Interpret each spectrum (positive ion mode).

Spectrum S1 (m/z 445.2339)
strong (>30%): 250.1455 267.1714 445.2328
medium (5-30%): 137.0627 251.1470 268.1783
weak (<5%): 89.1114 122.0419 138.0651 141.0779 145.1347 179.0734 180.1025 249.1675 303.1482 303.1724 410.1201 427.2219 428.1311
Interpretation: Tentatively JBIR-94, COc1cc(CCC(=O)NCCCCNC(=O)CCc2ccc(O)c(OC)c2)ccc1O (C24H32N2O6, [M+H]+). Likely class: Phenols. (p = 0.65). Observed at 3.1 min.
Candidates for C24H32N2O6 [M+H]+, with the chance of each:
- 0.65 JBIR-94, COc1cc(CCC(=O)NCCCCNC(=O)CCc2ccc(O)c(OC)c2)ccc1O
- 0.35 something else

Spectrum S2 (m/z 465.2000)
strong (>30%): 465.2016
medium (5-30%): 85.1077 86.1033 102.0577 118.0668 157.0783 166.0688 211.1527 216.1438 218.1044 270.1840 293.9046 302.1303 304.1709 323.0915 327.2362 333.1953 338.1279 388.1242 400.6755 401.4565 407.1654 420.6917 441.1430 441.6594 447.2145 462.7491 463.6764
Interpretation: Tentative composition C24H30N2NaO6+. This ion alone may not settle the call. Observed at 3.2 min.

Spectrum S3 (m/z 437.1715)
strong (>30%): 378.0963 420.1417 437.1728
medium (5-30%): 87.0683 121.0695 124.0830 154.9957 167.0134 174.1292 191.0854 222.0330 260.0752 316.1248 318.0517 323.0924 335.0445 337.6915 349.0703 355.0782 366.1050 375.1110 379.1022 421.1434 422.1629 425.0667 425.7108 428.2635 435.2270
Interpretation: Tentative composition C24H25N2O6+. A better scan would help confirm this. (p = 0.68). Observed at 3.2 min.

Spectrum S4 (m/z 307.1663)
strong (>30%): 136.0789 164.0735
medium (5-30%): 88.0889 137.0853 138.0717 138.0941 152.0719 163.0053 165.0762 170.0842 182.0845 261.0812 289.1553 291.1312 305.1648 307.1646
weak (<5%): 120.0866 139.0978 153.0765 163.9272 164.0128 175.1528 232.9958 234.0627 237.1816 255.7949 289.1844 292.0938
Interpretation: Tentative composition C16H23N2O4+. A better scan would help confirm this. Much of the strong signal is not assigned to this ion. Observed at 2.7 min.

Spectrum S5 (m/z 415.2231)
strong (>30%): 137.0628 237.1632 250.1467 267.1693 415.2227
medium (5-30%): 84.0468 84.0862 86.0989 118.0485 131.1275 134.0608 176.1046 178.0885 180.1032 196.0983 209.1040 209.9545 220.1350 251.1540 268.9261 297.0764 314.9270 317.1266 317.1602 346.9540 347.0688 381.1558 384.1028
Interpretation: Ion C23H31N2O5+, likely [M+H]+ of C23H30N2O5; structure open. A better scan would help confirm this. (p = 0.93). Observed at 3.1 min.
Candidates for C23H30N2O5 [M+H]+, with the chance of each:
- 0.18 COc1cc(CCC(=O)NCCCCNC(=O)CCc2ccc(O)cc2)ccc1O (in silico)
- 0.82 something else

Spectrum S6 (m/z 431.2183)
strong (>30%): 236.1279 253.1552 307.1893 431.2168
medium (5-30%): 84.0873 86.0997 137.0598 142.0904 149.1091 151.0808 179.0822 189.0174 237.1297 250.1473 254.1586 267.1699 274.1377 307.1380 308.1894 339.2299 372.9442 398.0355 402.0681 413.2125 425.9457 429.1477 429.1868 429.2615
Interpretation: Tentative composition C23H31N2O6+. Observed at 2.8 min.

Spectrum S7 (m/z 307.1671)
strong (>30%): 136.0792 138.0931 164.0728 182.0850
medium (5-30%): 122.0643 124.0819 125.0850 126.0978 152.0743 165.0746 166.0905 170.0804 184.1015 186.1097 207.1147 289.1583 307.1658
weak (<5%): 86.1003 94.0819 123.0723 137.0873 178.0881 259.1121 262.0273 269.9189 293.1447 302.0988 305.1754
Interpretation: Tentative composition C16H23N2O4+. A better scan would help confirm this. Much of the strong signal is not assigned to this ion. Observed at 2.8 min.

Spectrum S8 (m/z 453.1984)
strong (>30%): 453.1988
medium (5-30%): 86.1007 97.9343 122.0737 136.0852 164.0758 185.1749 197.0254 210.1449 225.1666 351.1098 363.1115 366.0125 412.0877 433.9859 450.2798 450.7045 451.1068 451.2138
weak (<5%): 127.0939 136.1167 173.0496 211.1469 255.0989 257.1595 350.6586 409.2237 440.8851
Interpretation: Tentative composition C23H30N2NaO6+. This ion alone may not settle the call. Observed at 2.8 min.

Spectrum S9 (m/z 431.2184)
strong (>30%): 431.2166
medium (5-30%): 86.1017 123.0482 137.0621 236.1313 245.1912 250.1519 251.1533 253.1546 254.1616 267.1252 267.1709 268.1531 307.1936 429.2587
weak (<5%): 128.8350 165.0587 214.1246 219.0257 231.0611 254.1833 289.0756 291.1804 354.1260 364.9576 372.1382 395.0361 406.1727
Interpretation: Tentative composition C23H31N2O6+. (p = 0.59). Observed at 2.8 min.

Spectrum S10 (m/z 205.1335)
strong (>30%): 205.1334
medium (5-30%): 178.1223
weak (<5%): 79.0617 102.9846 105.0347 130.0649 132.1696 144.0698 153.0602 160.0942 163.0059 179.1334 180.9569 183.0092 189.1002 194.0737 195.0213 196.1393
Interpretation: Tentative composition C12H17N2O+. Observed at 3.0 min.

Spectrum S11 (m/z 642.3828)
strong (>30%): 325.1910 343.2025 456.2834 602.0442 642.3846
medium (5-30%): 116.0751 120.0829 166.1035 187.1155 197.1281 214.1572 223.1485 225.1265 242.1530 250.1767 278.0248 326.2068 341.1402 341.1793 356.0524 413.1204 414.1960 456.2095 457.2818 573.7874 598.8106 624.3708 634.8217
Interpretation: Ion C29H52N7O9+, likely [M+H]+ of C29H51N7O9; structure open. A better scan would help confirm this. (p = 0.87). Observed at 2.8 min.

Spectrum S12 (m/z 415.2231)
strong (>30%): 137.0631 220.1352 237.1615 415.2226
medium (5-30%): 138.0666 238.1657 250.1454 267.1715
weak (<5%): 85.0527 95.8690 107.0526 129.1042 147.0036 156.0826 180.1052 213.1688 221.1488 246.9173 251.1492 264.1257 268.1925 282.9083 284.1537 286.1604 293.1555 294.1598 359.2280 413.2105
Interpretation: Ion C23H31N2O5+, likely [M+H]+ of C23H30N2O5; structure open. Likely class: Phenols. A better scan would help confirm this. (p = 0.93). Observed at 3.0 min.
Candidates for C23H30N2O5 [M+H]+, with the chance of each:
- 0.18 COc1cc(CCC(=O)NCCCCNC(=O)CCc2ccc(O)cc2)ccc1O (in silico)
- 0.82 something else

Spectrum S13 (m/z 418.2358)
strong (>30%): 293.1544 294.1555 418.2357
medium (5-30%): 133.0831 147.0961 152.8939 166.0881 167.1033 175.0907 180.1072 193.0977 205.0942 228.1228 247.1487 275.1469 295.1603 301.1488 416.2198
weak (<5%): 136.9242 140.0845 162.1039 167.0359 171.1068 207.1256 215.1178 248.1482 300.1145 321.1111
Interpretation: Tentative composition C23H28N7O+. Observed at 3.0 min.

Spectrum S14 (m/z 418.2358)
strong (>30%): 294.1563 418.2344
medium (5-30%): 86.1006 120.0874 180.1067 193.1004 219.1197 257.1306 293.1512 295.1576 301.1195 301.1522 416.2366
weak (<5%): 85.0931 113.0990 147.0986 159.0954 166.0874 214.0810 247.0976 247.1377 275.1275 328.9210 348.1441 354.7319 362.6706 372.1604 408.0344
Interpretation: Tentative composition C23H28N7O+. A better scan would help confirm this. Observed at 3.0 min.

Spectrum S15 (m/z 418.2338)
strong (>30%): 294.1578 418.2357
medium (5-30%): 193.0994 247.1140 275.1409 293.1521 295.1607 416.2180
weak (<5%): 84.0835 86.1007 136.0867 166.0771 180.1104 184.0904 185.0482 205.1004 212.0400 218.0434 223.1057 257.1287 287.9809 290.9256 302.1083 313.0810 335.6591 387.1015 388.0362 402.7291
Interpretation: Ion C23H28N7O+, likely [M+H]+ of C23H27N7O; structure open. A better scan would help confirm this. (p = 0.70). Observed at 3.0 min.
Candidates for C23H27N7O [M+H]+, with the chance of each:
- 0.13 O=C1NCC2(CCCC2)n2c1cc1cnc(Nc3ccc(N4CCCCC4)cn3)nc12
- 0.05 [C-]#[N+]c1c(C2CCNCC2)cc(Nc2cc(C)[nH]n2)nc1NCCOc1ccccc1
- 0.82 something else

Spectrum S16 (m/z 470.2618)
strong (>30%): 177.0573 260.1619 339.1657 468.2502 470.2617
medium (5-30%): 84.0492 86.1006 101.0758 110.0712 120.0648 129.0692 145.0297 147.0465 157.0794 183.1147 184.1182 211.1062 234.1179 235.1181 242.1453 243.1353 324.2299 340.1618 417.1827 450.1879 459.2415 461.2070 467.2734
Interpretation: Tentative composition C26H36N3O5+. A better scan would help confirm this. Observed at 2.8 min.

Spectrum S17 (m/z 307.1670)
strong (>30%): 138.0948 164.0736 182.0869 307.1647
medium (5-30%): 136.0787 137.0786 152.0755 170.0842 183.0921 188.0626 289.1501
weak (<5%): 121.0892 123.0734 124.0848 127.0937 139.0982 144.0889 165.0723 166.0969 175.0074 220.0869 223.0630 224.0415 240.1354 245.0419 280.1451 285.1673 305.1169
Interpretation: Tentative composition C16H23N2O4+. A better scan would help confirm this. Much of the strong signal is not assigned to this ion. Observed at 2.8 min.

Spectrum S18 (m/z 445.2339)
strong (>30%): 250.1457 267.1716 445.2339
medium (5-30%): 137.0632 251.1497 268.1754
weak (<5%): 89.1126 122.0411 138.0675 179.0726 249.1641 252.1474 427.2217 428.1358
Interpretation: Tentatively JBIR-94, COc1cc(CCC(=O)NCCCCNC(=O)CCc2ccc(O)c(OC)c2)ccc1O (C24H32N2O6, [M+H]+). Likely class: Phenols. (p = 0.67). Observed at 3.1 min.
Candidates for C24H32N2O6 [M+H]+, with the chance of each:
- 0.67 JBIR-94, COc1cc(CCC(=O)NCCCCNC(=O)CCc2ccc(O)c(OC)c2)ccc1O
- 0.33 something else

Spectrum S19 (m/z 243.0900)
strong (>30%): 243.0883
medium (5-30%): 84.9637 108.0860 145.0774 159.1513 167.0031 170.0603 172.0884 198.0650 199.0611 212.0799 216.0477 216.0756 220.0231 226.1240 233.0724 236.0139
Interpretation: Composition C12H11N4O2+; not identified further. A better scan would help confirm this. Observed at 2.9 min.

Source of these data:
Organism or sample type: Homo sapiens
Instrument: impact
Sample: time: day 0; method: C18 reverse phase, ESI positive, Maxis Impact HD; material: feces; clinical group: healthy; extract: ethanol-water (9:1)
Study: Malawi Legume Study
Accession: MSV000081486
